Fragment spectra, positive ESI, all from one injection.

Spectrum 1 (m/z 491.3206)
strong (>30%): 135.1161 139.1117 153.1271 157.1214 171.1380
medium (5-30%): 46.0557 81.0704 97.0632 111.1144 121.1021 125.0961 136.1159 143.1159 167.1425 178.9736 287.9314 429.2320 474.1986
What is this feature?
Ion C25H47O9+, likely [M+H]+ of C25H46O9; structure open. Retention time: 7.1 min.
Candidates for C25H46O9 [M+H]+, with the chance of each: CCCCCCCC(CC(=O)O)OC(=O)CC(CCCCCC)OC1OC(C)C(O)C(O)C1O, p=0.38; CCCCCCCC(CC(=O)O)OC(=O)CC(CCCCCCC)OC1OCC(O)C(O)C1O, p=0.07; something else, p=0.55
Fragment ions: 171.1380 C10H19O2+; 167.1425 C11H19O+; 157.1214 C9H17O2+; 153.1271 C10H17O+; 139.1117 C9H15O+; 135.1161 C10H15+; 125.0961 C8H13O+; 121.1021 C9H13+; 97.0632 C6H9O+; 81.0704 C6H9+

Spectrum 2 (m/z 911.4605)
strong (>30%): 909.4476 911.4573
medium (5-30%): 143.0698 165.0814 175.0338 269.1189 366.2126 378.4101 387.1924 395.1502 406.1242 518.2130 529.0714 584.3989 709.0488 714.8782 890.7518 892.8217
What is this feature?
Ion C46H64N8NaO10+, likely [M+Na]+ of C46H64N8O10; structure open. Likely class: Carboxylic acids and derivatives. This ion alone may not settle the call. Retention time: 4.3 min.
Fragment ions: 911.4573 C46H64N8NaO10+ (precursor); 529.0714 C22H14N6NaO9+; 378.4101 C26H52N+; 143.0698 C7H11O3+

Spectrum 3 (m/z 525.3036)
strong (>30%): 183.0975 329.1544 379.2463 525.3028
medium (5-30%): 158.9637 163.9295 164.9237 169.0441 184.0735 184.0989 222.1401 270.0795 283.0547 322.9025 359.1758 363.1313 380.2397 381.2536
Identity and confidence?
Neutral losses: C6H10O4 to 379.2463. Retention time: 7.2 min.

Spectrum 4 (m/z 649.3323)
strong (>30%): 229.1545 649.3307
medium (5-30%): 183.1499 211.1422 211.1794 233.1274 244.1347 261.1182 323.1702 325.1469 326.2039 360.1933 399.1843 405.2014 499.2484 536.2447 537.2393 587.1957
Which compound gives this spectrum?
Best ion formula, uncertain: C32H46N6NaO7+. This ion alone may not settle the call. Retention time: 3.9 min.
Fragment ions: 649.3307 C32H46N6NaO7+ (precursor); 211.1794 C12H23N2O+; 183.1499 C10H19N2O+

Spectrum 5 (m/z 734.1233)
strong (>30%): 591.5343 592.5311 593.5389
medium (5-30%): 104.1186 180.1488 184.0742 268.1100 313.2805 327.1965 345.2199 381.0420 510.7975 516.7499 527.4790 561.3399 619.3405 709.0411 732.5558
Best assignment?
By mass alone: 104.1186 C4H14N3+. Retention time: 8.8 min.

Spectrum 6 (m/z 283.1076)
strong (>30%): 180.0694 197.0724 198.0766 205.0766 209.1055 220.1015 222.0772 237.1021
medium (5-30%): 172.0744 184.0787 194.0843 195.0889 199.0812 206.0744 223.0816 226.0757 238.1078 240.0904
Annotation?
Ion C16H15N2O3+, likely [M+H]+ of C16H14N2O3; structure open. Retention time: 5.7 min.
Fragment ions: 237.1021 C15H13N2O+ (loss of CH2O2); 209.1055 C14H13N2+ (loss of C2H2O3); 205.0766 C14H9N2+ (loss of C2H6O3); 172.0744 C11H10NO+

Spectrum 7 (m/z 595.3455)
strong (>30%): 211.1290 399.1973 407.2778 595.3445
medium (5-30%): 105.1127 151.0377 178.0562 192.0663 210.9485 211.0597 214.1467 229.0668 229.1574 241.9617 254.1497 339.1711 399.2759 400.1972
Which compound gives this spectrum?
By mass alone: 105.1127 C3H13N4+. Retention time: 8.2 min.

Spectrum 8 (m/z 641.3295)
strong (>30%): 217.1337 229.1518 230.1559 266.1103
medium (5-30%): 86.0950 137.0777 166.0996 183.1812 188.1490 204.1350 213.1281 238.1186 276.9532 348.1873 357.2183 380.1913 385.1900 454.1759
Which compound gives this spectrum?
By mass alone: 86.0950 C5H12N+. Retention time: 4.3 min.

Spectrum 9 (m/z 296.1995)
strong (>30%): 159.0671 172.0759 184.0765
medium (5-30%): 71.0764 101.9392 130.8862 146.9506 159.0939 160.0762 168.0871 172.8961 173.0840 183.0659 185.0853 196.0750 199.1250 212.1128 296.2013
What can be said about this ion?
Candidate ion formulas, none certain: C20H26NO+ (score 0.71, explains 46%). If right, neutral C20H25NO, [M+H]+. If C20H26NO+: assigned ions: 196.0750 C13H10NO+, 184.0765 C12H10NO+, 172.0759 C11H10NO+, 160.0762 C10H10NO+. Retention time: 6.5 min.

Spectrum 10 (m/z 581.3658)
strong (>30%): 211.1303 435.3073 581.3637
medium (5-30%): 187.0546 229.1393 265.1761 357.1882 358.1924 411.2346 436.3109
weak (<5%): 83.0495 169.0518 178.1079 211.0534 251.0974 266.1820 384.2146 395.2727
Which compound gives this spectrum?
Best ion formula, uncertain: C30H54NaO9+. Retention time: 8.4 min.
Candidates for C30H54O9 [M+Na]+, with the chance of each: CCCCCCC=CCCCC(CC(=O)OC(CCCCCCC)CC(=O)O)OC1OC(C)C(O)C(O)C1O, p=0.10; something else, p=0.90
Fragment ions: 581.3637 C30H54NaO9+ (precursor); 435.3073 C24H44NaO5+; 395.2727 C21H40NaO5+; 265.1761 C14H26NaO3+; 229.1393 C10H22NaO4+; 211.1303 C10H20NaO3+; 83.0495 C5H7O+

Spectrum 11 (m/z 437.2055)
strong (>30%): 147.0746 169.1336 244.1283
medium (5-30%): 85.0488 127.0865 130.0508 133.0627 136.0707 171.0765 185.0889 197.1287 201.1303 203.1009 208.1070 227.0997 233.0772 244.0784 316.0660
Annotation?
By mass alone: 147.0746 C5H11N2O3+. Retention time: 1.4 min.

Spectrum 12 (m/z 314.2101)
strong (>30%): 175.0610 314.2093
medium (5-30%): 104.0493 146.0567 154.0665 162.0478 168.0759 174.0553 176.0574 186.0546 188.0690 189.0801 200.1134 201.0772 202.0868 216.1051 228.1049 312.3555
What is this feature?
Ion C20H28NO2+, likely [M+H]+ of C20H27NO2; structure open. Retention time: 12.8 min.

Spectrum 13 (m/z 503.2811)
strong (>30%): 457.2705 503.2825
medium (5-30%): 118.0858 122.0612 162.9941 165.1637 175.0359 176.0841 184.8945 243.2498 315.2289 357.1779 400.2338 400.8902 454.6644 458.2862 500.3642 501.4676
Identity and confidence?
By mass alone: 165.1637 C12H21+, 118.0858 C5H12NO2+. Retention time: 12.9 min.

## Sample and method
Organism listed for the study: Homo sapiens
Acquired on: maXis
Preparation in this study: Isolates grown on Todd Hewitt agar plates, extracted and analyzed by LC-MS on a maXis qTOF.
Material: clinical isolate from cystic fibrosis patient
Medium: Todd Hewitt agar
Title: CF Strains Todd Hewitt Agar
Repository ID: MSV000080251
